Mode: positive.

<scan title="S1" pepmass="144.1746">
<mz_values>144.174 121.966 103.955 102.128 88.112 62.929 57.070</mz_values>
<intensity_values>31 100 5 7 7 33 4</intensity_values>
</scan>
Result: Ion formula probably C9H22N+. Some main peaks are unassigned, so the spectrum may be mixed. It comes off at 9.5 min.

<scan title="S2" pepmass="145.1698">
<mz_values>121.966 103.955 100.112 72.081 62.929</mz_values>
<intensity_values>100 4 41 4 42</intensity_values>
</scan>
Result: Ion C8H21N2+, likely [M+H]+ of C8H20N2; structure open. Some main peaks are unassigned, so the spectrum may be mixed. It comes off at 9.5 min.

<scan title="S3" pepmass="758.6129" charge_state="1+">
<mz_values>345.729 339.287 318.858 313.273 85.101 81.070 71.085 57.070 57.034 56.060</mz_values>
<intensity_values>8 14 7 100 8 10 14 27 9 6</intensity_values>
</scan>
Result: Tentative formulas, best first: C43H84NO9+ 0.60. The first would be C43H83NO9 as [M+H]+. If C43H84NO9+: fragments: 339.287 C21H39O3+, 313.273 C19H37O3+, 85.101 C6H13+, 81.070 C6H9+, 71.085 C5H11+, 57.070 C4H9+, 57.034 C3H5O+. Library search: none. It comes off at 9.6 min.

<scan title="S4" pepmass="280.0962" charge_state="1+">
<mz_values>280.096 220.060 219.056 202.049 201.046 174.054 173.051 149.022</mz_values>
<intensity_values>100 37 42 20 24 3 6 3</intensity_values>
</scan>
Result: Reads as calcium adduct ion (CaC11H18N3O3+). It comes off at 9.6 min.

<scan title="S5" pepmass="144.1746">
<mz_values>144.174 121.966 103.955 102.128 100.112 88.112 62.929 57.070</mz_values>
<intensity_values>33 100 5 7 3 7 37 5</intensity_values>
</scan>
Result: Ion formula probably C9H22N+. Some main peaks are unassigned, so the spectrum may be mixed. It comes off at 9.6 min.

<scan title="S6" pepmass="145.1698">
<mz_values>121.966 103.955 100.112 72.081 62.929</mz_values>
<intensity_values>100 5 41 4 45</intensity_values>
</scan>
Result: Ion C8H21N2+, likely [M+H]+ of C8H20N2; structure open. Some main peaks are unassigned, so the spectrum may be mixed. It comes off at 9.6 min.

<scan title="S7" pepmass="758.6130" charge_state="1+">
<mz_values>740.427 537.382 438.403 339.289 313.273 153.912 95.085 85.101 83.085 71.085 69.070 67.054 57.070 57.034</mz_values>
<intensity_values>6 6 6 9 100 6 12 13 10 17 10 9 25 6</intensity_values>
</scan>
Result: Tentative formulas, best first: C43H84NO9+ 0.71. The first would be C43H83NO9 as [M+H]+. If C43H84NO9+: assigned ions: 339.289 C21H39O3+, 313.273 C19H37O3+, 95.085 C7H11+, 85.101 C6H13+, 83.085 C6H11+, 71.085 C5H11+, 69.070 C5H9+, 67.054 C5H7+, 57.070 C4H9+, 57.034 C3H5O+. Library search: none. It comes off at 9.6 min.

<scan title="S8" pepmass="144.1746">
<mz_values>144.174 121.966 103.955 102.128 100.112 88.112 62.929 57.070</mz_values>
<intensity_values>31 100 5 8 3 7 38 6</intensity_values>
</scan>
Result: Ion formula probably C9H22N+. Some main peaks are unassigned, so the spectrum may be mixed. It comes off at 9.6 min.

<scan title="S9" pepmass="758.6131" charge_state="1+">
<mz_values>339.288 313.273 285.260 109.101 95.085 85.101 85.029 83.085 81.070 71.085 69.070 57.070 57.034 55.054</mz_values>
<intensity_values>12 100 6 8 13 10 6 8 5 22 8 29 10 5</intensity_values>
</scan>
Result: Tentative formulas, best first: C43H84NO9+ 0.73. The first would be C43H83NO9 as [M+H]+. If C43H84NO9+: fragment formulas: 339.288 C21H39O3+, 313.273 C19H37O3+, 109.101 C8H13+, 95.085 C7H11+, 85.101 C6H13+, 85.029 C4H5O2+, 83.085 C6H11+, 81.070 C6H9+, 71.085 C5H11+, 69.070 C5H9+, 57.070 C4H9+, 57.034 C3H5O+, 55.054 C4H7+. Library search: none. It comes off at 9.7 min.

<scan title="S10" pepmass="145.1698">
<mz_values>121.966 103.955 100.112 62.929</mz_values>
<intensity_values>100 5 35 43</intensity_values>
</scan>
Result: Ion C8H21N2+, likely [M+H]+ of C8H20N2; structure open. Some main peaks are unassigned, so the spectrum may be mixed. It comes off at 9.7 min.

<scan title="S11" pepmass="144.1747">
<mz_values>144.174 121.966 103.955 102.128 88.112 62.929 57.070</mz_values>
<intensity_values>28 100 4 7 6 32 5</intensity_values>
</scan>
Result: Ion formula probably C9H22N+. Some main peaks are unassigned, so the spectrum may be mixed. It comes off at 9.7 min.

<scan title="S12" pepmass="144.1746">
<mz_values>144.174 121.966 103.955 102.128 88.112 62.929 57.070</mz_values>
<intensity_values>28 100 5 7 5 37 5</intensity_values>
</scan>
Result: Ion formula probably C9H22N+. Some main peaks are unassigned, so the spectrum may be mixed. It comes off at 9.7 min.

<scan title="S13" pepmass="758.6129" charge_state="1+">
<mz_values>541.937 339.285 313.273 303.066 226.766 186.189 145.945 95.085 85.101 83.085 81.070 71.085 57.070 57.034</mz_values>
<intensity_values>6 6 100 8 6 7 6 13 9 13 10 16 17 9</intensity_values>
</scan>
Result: Tentative formulas, best first: C43H84NO9+ 0.62. The first would be C43H83NO9 as [M+H]+. If C43H84NO9+: main product ions: 313.273 C19H37O3+, 95.085 C7H11+, 85.101 C6H13+, 83.085 C6H11+, 81.070 C6H9+, 71.085 C5H11+, 57.070 C4H9+, 57.034 C3H5O+. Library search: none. It comes off at 9.8 min.

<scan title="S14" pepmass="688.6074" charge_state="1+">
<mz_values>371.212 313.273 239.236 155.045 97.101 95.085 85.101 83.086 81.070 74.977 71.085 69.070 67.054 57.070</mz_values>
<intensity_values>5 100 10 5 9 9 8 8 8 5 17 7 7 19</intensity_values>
<ion>"" "C19H37O3+" "C16H31O+" "" "C7H13+" "C7H11+" "C6H13+" "C6H11+" "C6H9+" "" "C5H11+" "C5H9+" "C5H7+" "C4H9+"</ion>
</scan>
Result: Ion C40H82NO7+, likely [M+NH4]+ of C40H78O7; structure open. Class: Glycerolipids. It comes off at 9.8 min.
Possible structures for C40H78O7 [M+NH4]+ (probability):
- CCCCCCCCCCCCCCCCCC(=O)OCC(O)COCC(O)COC(=O)CCCCCCCCCCCCCCC (in silico) (6%)
- CCCCCCCCCCCCCCCCCC(=O)OCC(COC(=O)CCCCCCCCCCCCCCC)OCC(O)CO (4%)
- CCCCCCCCCCCCCCCCCC(=O)OCC(CO)OC(CO)COC(=O)CCCCCCCCCCCCCCC (4%)
- none of these (86%)

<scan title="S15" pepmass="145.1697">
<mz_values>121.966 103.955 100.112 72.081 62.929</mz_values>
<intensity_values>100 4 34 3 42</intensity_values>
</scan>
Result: Ion C8H21N2+, likely [M+H]+ of C8H20N2; structure open. Some main peaks are unassigned, so the spectrum may be mixed. It comes off at 9.8 min.

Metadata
Species: Mus musculus
Instrument: Q Exactive
Material: feces
Method: Q Exactive
Strain: C57BL/6J
Study: Hyperglycemic Gut Antibiotic Resilience
